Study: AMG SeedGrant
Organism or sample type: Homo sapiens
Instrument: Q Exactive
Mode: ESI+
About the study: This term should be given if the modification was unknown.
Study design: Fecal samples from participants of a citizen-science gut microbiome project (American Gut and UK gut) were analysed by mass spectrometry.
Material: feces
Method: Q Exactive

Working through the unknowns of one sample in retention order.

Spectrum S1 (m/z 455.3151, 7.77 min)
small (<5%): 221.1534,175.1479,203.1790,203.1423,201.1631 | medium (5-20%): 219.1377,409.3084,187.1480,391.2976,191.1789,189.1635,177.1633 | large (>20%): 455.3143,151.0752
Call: Unassigned.

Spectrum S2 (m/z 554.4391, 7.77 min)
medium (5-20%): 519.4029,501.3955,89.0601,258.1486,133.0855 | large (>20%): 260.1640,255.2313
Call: Fragments with one fitting formula: 89.0601 C4H9O2+.

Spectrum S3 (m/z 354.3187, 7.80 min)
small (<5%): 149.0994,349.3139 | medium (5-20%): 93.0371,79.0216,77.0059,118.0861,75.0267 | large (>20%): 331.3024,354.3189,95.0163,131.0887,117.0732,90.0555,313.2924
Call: Fragments with one fitting formula: 118.0861 C5H12NO2+, 90.0555 C3H8NO2+.

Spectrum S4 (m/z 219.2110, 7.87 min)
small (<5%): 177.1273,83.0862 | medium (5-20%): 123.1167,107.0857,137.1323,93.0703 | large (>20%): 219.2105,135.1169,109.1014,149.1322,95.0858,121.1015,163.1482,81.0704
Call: Fragments with one fitting formula: 163.1482 C12H19+, 149.1322 C11H17+, 137.1323 C10H17+, 135.1169 C10H15+, 123.1167 C9H15+, 121.1015 C9H13+, 109.1014 C8H13+, 107.0857 C8H11+, 95.0858 C7H11+, 93.0703 C7H9+, 83.0862 C6H11+, 81.0704 C6H9+.

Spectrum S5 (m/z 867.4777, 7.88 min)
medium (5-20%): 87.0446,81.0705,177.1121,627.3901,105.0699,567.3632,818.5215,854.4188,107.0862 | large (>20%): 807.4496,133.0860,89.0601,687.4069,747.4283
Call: Fragments with one fitting formula: 133.0860 C6H13O3+, 105.0699 C8H9+, 89.0601 C4H9O2+, 87.0446 C4H7O2+, 81.0705 C6H9+. Possible markers: 133.0860 (polyethylene glycol unit), 89.0601 (polyethylene glycol unit).

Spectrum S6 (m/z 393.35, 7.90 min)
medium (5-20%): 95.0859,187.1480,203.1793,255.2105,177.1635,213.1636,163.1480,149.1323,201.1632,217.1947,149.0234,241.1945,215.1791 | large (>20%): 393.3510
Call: Fragments with one fitting formula: 163.1480 C12H19+, 149.1323 C11H17+, 95.0859 C7H11+.

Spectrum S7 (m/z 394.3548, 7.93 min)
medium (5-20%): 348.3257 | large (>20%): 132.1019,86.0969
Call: Fragments with one fitting formula: 132.1019 C6H14NO2+, 86.0969 C5H12N+. Possible markers: 86.0969 (leucine or isoleucine immonium).

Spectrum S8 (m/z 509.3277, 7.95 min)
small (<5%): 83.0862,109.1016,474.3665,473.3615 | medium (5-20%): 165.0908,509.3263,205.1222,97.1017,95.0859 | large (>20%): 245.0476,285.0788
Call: Fragments with one fitting formula: 97.1017 C7H13+, 95.0859 C7H11+.

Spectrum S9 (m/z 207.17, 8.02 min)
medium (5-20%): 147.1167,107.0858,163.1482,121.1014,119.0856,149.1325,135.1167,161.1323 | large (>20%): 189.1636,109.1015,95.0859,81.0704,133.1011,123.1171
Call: Unassigned.

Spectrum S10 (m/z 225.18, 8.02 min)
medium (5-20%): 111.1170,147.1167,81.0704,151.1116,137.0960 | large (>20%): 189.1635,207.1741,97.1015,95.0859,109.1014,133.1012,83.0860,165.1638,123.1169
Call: Unassigned.

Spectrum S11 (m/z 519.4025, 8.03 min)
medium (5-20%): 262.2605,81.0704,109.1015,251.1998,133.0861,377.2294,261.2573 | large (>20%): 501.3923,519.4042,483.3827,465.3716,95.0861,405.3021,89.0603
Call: Fragments with one fitting formula: 133.0861 C6H13O3+, 109.1015 C8H13+, 95.0861 C7H11+, 89.0603 C4H9O2+, 81.0704 C6H9+. Possible markers: 89.0603 (polyethylene glycol unit).

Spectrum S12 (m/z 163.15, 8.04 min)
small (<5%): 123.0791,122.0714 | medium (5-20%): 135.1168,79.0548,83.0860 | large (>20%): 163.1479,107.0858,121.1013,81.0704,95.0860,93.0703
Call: Fragments with one fitting formula: 135.1168 C10H15+, 121.1013 C9H13+, 107.0858 C8H11+, 95.0860 C7H11+, 93.0703 C7H9+, 83.0860 C6H11+, 81.0704 C6H9+, 79.0548 C6H7+.

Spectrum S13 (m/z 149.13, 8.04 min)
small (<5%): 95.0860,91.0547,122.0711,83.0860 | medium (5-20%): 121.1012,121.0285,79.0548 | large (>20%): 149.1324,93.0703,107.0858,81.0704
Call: Fragments with one fitting formula: 83.0860 C6H11+.

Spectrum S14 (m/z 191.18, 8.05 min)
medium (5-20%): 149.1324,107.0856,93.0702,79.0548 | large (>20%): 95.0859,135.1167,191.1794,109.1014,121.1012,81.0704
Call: Fragments with one fitting formula: 149.1324 C11H17+, 135.1167 C10H15+, 121.1012 C9H13+, 109.1014 C8H13+, 107.0856 C8H11+, 95.0859 C7H11+, 93.0702 C7H9+, 81.0704 C6H9+, 79.0548 C6H7+.

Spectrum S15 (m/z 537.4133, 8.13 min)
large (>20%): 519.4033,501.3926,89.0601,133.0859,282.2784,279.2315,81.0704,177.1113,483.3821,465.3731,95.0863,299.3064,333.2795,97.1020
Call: Fragments with one fitting formula: 133.0859 C6H13O3+, 89.0601 C4H9O2+, 81.0704 C6H9+. Possible markers: 133.0859 (polyethylene glycol unit), 89.0601 (polyethylene glycol unit).

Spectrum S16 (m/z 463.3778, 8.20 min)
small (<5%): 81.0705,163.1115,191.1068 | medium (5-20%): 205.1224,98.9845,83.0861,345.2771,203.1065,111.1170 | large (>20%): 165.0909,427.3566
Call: Fragments with one fitting formula: 111.1170 C8H15+, 83.0861 C6H11+.

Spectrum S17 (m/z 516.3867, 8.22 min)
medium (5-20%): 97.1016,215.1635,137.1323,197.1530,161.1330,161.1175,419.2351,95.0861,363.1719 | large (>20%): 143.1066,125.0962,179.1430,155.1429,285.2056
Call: Fragments with one fitting formula: 161.1330 C12H17+, 161.1175 C8H17O3+, 155.1429 C10H19O+, 143.1066 C8H15O2+, 137.1323 C10H17+, 125.0962 C8H13O+, 97.1016 C7H13+, 95.0861 C7H11+.

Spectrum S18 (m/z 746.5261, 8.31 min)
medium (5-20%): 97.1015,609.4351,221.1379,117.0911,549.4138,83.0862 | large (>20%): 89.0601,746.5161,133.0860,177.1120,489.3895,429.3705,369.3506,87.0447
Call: Fragments with one fitting formula: 133.0860 C6H13O3+, 117.0911 C6H13O2+, 97.1015 C7H13+, 89.0601 C4H9O2+, 87.0447 C4H7O2+, 83.0862 C6H11+. Possible markers: 133.0860 (polyethylene glycol unit), 89.0601 (polyethylene glycol unit).

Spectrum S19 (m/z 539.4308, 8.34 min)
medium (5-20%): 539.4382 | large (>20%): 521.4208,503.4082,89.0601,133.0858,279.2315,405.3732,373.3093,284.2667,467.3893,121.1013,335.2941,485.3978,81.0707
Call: Fragments with one fitting formula: 133.0858 C6H13O3+, 121.1013 C9H13+, 89.0601 C4H9O2+. Possible markers: 133.0858 (polyethylene glycol unit), 89.0601 (polyethylene glycol unit).

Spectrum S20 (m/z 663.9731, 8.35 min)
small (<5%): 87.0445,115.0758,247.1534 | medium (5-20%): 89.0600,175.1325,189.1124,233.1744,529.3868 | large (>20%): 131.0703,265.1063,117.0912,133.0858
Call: Fragments with one fitting formula: 133.0858 C6H13O3+, 131.0703 C6H11O3+, 117.0912 C6H13O2+, 89.0600 C4H9O2+. Possible markers: 133.0858 (polyethylene glycol unit), 89.0600 (polyethylene glycol unit).

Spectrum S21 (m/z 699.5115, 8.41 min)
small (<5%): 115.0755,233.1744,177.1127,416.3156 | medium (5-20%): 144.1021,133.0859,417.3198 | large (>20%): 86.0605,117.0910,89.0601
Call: Fragments with one fitting formula: 144.1021 C7H14NO2+, 133.0859 C6H13O3+, 117.0910 C6H13O2+, 89.0601 C4H9O2+, 86.0605 C4H8NO+. Possible markers: 133.0859 (polyethylene glycol unit), 89.0601 (polyethylene glycol unit).

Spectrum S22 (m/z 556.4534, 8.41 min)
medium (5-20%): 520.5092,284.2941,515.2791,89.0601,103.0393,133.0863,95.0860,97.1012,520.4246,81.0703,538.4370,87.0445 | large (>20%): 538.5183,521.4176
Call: Fragments with one fitting formula: 133.0863 C6H13O3+, 103.0393 C4H7O3+, 97.1012 C7H13+, 95.0860 C7H11+, 89.0601 C4H9O2+, 87.0445 C4H7O2+, 81.0703 C6H9+.

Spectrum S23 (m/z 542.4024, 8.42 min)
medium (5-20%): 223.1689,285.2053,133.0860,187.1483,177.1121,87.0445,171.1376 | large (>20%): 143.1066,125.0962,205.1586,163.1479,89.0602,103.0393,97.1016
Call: Fragments with one fitting formula: 163.1479 C12H19+, 143.1066 C8H15O2+, 133.0860 C6H13O3+, 125.0962 C8H13O+, 103.0393 C4H7O3+, 97.1016 C7H13+, 89.0602 C4H9O2+, 87.0445 C4H7O2+. Possible markers: 89.0602 (polyethylene glycol unit).

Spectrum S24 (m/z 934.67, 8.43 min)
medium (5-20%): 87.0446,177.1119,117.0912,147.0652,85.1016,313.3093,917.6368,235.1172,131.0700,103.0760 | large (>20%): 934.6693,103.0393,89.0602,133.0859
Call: Fragments with one fitting formula: 147.0652 C6H11O4+, 133.0859 C6H13O3+, 117.0912 C6H13O2+, 103.0760 C5H11O2+, 103.0393 C4H7O3+, 89.0602 C4H9O2+, 87.0446 C4H7O2+, 85.1016 C6H13+. Possible markers: 133.0859 (polyethylene glycol unit), 89.0602 (polyethylene glycol unit).

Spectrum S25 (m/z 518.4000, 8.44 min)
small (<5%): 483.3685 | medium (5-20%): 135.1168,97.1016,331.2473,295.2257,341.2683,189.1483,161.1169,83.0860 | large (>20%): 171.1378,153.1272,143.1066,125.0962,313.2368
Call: Fragments with one fitting formula: 171.1378 C10H19O2+, 153.1272 C10H17O+, 143.1066 C8H15O2+, 135.1168 C10H15+, 125.0962 C8H13O+, 97.1016 C7H13+, 83.0860 C6H11+.

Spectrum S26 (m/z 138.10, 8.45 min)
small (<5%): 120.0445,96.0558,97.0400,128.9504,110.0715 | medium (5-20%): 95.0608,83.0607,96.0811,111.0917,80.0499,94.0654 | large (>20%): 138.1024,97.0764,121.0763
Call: No confident match or formula.

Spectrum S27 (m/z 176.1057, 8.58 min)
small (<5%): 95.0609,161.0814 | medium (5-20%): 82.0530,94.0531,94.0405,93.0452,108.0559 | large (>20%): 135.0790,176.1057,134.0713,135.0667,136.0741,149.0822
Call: Fragments with one fitting formula: 149.0822 C7H9N4+, 135.0667 C6H7N4+, 134.0713 C7H8N3+, 108.0559 C5H6N3+.

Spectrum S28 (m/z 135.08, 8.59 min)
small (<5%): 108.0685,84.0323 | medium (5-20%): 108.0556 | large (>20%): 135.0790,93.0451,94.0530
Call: Fragments with one fitting formula: 108.0556 C5H6N3+, 93.0451 C5H5N2+.

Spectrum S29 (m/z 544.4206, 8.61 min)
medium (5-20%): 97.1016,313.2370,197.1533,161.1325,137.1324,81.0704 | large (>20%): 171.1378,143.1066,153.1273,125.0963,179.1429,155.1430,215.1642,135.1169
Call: Fragments with one fitting formula: 171.1378 C10H19O2+, 161.1325 C12H17+, 155.1430 C10H19O+, 153.1273 C10H17O+, 143.1066 C8H15O2+, 137.1324 C10H17+, 135.1169 C10H15+, 125.0963 C8H13O+, 97.1016 C7H13+, 81.0704 C6H9+.
